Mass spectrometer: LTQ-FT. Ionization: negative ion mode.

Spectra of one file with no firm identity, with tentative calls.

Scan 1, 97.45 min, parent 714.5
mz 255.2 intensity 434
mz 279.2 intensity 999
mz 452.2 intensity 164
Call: Ion formula probably C39H73NO8P-. The call may need more than this one scan.

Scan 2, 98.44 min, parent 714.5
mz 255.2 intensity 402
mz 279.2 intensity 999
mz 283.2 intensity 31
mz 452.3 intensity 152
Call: Ion formula probably C39H73NO8P-. The call may need more than this one scan.

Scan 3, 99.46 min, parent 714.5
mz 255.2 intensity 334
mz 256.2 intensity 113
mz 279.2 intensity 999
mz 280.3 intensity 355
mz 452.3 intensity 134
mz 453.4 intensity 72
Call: Ion formula probably C39H73NO8P-. The call may need more than this one scan.
